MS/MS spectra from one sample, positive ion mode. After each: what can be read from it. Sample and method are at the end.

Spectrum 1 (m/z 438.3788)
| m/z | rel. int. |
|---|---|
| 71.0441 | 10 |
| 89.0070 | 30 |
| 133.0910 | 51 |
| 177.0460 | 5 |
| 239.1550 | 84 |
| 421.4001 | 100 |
Ion formula C23H52NO6+; adduct and structure open. A better scan would help confirm this. Some main peaks are unassigned, so the spectrum may be mixed. Elutes at 3.1 min.

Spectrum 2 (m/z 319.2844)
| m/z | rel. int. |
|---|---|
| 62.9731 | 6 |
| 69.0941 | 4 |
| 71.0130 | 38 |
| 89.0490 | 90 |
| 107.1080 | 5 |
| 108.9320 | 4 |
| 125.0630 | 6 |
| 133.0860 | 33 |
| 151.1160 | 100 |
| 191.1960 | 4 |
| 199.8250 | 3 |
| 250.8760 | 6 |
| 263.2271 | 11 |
Ion formula C18H39O4+; adduct and structure open. A better scan would help confirm this. Some main peaks are unassigned, so the spectrum may be mixed. Elutes at 3.1 min.

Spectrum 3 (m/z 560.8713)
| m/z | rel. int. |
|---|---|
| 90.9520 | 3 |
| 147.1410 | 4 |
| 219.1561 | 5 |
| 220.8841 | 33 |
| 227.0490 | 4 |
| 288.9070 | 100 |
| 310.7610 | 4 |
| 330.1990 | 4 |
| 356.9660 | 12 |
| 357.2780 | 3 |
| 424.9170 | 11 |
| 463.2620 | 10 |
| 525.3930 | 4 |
Likely inorganic or metal-containing ion. Elutes at 3.1 min.

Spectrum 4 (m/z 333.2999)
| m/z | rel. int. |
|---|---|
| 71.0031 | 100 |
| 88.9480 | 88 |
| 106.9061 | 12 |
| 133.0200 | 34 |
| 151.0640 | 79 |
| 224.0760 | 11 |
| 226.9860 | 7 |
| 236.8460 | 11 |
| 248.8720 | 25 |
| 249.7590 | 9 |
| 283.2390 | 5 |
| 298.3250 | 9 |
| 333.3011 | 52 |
Ion formula C19H41O4+; adduct and structure open. A better scan would help confirm this. Some main peaks are unassigned, so the spectrum may be mixed. Elutes at 3.1 min.

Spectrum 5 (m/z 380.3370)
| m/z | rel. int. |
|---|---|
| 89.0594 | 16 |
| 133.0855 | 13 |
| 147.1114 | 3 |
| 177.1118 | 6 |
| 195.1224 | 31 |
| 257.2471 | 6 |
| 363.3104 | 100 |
[M+NH4]+ of C20H42O5; probably 3,6,9,12-Tetraoxatetracosan-1-ol, CCCCCCCCCCCCOCCOCCOCCOCCO or a near isomer. Elutes at 3.1 min.
Ranked candidates for C20H42O5 [M+NH4]+: 3,6,9,12-Tetraoxatetracosan-1-ol, CCCCCCCCCCCCOCCOCCOCCOCCO (0.74) | 2-[2-[2-[2-(9-methylundecoxy)ethoxy]ethoxy]ethoxy]ethanol, CCC(C)CCCCCCCCOCCOCCOCCOCCO (0.03) | 2-[2-[2-[2-(10-methylundecoxy)ethoxy]ethoxy]ethoxy]ethanol, CC(C)CCCCCCCCCOCCOCCOCCOCCO (0.03) | not listed (0.20)
Peaks: 363.3104 C20H43O5+ | 195.1224 C8H19O5+

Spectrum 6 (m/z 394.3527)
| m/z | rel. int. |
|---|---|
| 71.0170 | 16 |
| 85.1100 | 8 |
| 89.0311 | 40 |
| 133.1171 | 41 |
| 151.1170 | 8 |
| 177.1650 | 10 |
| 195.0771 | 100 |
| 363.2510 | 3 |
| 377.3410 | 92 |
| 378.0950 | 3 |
Ion formula C21H48NO5+; adduct and structure open. A better scan would help confirm this. Some main peaks are unassigned, so the spectrum may be mixed. Elutes at 3.1 min.

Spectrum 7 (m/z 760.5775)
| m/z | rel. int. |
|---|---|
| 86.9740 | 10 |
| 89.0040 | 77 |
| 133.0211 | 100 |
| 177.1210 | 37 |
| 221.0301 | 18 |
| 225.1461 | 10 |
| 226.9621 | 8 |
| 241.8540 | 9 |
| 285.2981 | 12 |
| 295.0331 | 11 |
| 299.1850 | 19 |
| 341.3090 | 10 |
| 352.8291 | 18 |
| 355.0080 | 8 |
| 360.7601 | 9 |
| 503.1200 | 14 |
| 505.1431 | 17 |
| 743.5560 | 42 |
Ion formula C38H82NO13+; adduct and structure open. A better scan would help confirm this. Some main peaks are unassigned, so the spectrum may be mixed. Elutes at 3.1 min.

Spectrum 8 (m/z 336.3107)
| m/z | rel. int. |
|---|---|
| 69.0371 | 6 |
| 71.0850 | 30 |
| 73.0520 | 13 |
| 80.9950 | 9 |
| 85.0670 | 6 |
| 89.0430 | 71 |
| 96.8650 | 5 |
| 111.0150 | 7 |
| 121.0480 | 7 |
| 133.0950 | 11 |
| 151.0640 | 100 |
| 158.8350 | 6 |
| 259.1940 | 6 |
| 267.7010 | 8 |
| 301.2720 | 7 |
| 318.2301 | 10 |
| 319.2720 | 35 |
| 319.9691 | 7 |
Ion formula C18H42NO4+; adduct and structure open. A better scan would help confirm this. Elutes at 3.1 min.

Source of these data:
Sample origin: Komagataella phaffii
MS platform: Orbitrap ID-X
Preparation in this study: Reverse phase Acquity HSS T3 column (2.1x150 mm, 1.8 um), ACN/water and IPA/ACN with ammonium formate and formic acid, 23 min gradient; Orbitrap ID-X, positive mode, MSn with ion trap MS3.
Method: reverse phase, positive mode, MSn (MS3) on Orbitrap ID-X
Material: yeast cells
Project: Komagataella phaffii lipids RP IDX
Accession: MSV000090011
